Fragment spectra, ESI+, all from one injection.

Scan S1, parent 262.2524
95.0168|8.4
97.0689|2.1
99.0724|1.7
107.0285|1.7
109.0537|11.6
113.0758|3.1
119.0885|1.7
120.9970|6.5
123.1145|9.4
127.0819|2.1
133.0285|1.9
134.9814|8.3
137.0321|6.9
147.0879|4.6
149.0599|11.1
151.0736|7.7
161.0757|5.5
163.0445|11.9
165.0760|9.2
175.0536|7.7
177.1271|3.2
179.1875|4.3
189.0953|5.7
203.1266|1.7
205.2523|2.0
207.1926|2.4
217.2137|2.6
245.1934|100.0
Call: Best ion formula, uncertain: C18H32N+. This scan alone may not settle the call. Some main peaks are unassigned, so the spectrum may be mixed. Retention time: 1287 s.

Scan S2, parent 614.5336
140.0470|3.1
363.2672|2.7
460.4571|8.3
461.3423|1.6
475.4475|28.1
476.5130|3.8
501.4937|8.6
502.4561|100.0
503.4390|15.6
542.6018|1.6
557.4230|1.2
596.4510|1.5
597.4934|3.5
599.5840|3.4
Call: Likely inorganic or metal-containing ion. This scan alone may not settle the call. Confidence 0.78. Retention time: 1235 s.

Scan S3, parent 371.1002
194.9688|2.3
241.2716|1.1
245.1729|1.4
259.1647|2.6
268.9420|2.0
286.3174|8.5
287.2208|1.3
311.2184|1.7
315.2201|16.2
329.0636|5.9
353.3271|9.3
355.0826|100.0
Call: Likely siloxane background ion. This scan alone may not settle the call. Confidence 0.93. Retention time: 1246 s.

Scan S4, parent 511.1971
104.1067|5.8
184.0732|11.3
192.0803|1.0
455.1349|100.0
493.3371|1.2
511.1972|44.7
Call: Mass differences fit C4H8 to 455.1349. Small ions: 104.1067 C5H14NO+. Formula: undetermined. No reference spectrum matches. Retention time: 1254 s.

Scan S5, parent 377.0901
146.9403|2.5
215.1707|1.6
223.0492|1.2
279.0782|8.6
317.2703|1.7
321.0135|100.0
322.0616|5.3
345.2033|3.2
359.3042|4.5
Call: Probably not a sample metabolite as such: calcium adduct ion, CaC17H21O7+. This scan alone may not settle the call. Confidence 0.77. Retention time: 1245 s.

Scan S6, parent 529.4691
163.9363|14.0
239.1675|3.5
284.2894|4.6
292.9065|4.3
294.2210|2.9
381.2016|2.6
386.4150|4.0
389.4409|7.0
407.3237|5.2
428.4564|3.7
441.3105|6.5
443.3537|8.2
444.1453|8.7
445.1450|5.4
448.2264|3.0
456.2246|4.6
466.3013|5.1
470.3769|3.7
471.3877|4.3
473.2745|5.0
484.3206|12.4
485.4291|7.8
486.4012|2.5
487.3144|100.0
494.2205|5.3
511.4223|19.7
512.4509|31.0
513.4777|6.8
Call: The ion is C32H62N2NaO2+. This ion alone may not settle the call. Some main peaks are unassigned, so the spectrum may be mixed. Retention time: 1250 s.

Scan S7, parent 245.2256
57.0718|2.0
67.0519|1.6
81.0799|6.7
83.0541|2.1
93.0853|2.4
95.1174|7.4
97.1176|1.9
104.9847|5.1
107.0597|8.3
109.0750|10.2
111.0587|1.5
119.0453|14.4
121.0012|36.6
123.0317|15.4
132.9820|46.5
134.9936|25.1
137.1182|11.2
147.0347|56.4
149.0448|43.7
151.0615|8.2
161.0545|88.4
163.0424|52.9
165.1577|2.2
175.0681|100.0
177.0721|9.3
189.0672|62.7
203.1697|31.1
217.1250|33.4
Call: Best ion formula, uncertain: C18H29+. This ion alone may not settle the call. Some main peaks are unassigned, so the spectrum may be mixed. Retention time: 1276 s.

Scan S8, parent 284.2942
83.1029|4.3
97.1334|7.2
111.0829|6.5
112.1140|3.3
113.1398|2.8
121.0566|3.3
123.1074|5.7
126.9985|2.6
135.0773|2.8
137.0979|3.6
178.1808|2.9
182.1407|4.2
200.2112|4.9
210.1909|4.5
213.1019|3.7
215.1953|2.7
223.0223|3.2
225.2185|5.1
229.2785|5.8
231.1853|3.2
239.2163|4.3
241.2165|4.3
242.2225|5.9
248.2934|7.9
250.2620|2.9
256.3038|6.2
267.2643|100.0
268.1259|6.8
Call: Best ion formula, uncertain: C18H38NO+. Retention time: 1260 s.

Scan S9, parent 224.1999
95.0852|6.3 [C7H11+]
97.1009|2.1 [C7H13+]
100.0755|2.0 [C5H10NO+]
107.0854|2.9 [C8H11+]
109.1010|10.0 [C8H13+]
111.0802|1.8
114.0912|4.3 [C6H12NO+]
119.0855|1.8
121.1009|2.1 [C9H13+]
123.1167|6.5 [C9H15+]
125.0960|2.4 [C8H13O+]
128.1068|5.8 [C7H14NO+]
133.1011|4.8
135.1169|1.7
137.0964|1.3
140.1066|1.3
142.1226|3.9 [C8H16NO+]
147.1167|3.5 [C11H15+]
149.1324|1.8
151.1117|1.4
154.1223|1.2
161.1323|1.6
163.1481|2.0 [C12H19+]
165.1637|5.7 [C12H21+]
189.1638|45.9 [C14H21+]
206.1898|1.1
207.1743|49.6 [C14H23O+]
224.2008|100.0 [C14H26NO+ (precursor)]
Call: A weak lead: FA 14:2 amide, C14H25NO, [M+H]+. Confidence 0.75. Retention time: 1286 s.

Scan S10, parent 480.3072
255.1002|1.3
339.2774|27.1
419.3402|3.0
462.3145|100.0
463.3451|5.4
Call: Best ion formula, uncertain: C23H47NO7P+. Some main peaks are unassigned, so the spectrum may be mixed. Retention time: 1236 s.

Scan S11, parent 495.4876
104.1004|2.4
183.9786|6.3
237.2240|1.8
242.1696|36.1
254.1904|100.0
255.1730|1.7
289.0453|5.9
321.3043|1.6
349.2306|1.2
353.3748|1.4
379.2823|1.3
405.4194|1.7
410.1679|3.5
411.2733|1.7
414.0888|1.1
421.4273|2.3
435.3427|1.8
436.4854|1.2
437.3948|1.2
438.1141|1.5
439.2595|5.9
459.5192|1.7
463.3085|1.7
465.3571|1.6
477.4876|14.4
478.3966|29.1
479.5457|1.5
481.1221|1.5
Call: Best ion formula, uncertain: C31H63N2O2+. This scan alone may not settle the call. Retention time: 1266 s.

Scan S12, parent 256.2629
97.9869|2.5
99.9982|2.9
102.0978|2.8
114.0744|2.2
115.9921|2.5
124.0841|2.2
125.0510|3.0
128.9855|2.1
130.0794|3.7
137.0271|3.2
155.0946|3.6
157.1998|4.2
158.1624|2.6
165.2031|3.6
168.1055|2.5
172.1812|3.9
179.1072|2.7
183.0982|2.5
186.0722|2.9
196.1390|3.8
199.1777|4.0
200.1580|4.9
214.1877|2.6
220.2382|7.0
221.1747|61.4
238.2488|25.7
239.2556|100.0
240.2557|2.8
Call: Best ion formula, uncertain: C16H34NO+. Retention time: 1282 s.

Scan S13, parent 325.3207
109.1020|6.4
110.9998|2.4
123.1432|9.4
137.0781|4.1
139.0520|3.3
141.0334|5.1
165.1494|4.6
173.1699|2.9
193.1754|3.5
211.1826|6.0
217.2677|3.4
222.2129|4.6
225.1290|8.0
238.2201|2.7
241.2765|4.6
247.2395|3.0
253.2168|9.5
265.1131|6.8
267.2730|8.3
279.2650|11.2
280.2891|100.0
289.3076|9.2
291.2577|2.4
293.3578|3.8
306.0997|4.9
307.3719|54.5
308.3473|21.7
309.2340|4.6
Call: Best ion formula, uncertain: C20H41N2O+. This scan alone may not settle the call. Retention time: 1273 s.

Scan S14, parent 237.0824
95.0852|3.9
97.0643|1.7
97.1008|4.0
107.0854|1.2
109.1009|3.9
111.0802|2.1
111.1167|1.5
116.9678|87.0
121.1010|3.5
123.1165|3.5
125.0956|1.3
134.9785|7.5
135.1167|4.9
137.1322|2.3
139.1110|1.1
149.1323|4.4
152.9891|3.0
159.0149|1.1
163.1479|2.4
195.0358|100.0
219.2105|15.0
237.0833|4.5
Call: Probably not a sample metabolite as such: calcium adduct ion, CaC8H21O3S+. Confidence 0.93. Retention time: 1287 s.

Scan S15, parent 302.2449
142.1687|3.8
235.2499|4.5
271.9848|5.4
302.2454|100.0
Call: The ion is C18H33NNaO+. This ion alone may not settle the call. Retention time: 1269 s.

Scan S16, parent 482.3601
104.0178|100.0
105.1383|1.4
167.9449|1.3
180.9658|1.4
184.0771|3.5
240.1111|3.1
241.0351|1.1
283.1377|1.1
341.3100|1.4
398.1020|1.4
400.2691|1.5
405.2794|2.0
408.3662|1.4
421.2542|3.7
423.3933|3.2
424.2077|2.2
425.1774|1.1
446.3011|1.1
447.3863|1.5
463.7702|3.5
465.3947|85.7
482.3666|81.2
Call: The ion is C24H53NO6P+. This scan alone may not settle the call. Retention time: 1269 s.

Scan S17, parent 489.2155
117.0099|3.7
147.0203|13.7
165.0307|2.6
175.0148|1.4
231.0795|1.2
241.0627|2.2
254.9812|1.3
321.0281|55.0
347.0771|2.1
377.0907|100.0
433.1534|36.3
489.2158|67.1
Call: Mass differences fit C4H8 to 433.1534. Tentative formulas, best first: C23H39O7P2+ (score 0.32, explains 96%); C28H35NaO4P+ (score 0.09, explains 96%). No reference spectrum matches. Retention time: 1238 s.

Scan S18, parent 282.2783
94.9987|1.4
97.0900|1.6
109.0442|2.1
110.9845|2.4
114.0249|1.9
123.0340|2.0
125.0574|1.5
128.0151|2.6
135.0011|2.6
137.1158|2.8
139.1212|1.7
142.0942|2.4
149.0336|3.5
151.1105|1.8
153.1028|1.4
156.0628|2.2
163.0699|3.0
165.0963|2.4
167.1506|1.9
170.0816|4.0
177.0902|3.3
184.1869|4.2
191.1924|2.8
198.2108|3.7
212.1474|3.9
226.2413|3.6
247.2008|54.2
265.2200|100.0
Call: Best ion formula, uncertain: C18H36NO+. Some main peaks are unassigned, so the spectrum may be mixed. Retention time: 1244 s.

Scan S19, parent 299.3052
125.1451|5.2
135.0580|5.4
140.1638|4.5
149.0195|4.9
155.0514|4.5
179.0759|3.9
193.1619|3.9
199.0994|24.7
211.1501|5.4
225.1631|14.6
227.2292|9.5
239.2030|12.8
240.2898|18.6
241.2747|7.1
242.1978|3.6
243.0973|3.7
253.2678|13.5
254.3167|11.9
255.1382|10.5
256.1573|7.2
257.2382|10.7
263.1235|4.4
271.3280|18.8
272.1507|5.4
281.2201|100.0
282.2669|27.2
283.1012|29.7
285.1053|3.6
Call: Best ion formula, uncertain: C18H39N2O+. This scan alone may not settle the call. Retention time: 1258 s.

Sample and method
Sample origin: Homo sapiens
MS platform: LTQ Orbitrap Velos
Sample: time: 7 hours; material: Calu-3 2B4 cells; treatment: MERS-CoV expressing RFP infection; method: lipidomics, positive mode
Title: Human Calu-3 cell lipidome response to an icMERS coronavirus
